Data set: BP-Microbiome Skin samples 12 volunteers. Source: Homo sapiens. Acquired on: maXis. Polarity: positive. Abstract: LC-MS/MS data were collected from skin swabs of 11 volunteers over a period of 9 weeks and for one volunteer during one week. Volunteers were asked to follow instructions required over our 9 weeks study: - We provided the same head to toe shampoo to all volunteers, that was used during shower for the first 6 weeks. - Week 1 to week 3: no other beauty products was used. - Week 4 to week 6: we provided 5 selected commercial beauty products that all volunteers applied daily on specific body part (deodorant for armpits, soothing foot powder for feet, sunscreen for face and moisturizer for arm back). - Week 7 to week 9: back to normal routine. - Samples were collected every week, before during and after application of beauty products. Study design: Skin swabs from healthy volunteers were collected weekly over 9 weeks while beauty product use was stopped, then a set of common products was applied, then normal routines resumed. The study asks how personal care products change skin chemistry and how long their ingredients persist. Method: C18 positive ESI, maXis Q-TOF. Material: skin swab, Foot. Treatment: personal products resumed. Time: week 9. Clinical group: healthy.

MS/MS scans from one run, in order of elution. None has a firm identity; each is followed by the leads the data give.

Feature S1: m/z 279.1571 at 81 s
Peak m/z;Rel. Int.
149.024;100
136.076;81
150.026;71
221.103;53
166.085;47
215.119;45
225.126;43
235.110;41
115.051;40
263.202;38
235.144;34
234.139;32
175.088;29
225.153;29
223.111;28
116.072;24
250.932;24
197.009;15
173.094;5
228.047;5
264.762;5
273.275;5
Ion formula C16H23O4+; adduct and structure open. This scan alone may not settle the call. Much of the strong signal is not assigned to this ion.

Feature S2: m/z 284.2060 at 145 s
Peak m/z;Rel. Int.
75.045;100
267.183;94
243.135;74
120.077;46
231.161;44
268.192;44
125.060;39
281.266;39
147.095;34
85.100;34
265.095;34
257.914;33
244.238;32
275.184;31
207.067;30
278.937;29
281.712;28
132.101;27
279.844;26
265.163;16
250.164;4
By mass alone: 75.045 C3H7O2+.

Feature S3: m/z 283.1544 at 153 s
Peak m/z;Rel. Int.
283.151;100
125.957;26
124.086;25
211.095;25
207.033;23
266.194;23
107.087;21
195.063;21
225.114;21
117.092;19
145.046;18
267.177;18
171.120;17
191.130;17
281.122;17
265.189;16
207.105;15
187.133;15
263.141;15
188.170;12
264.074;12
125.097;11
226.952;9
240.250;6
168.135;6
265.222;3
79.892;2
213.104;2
Ion formula probably C15H23O5+. This ion alone may not settle the call.
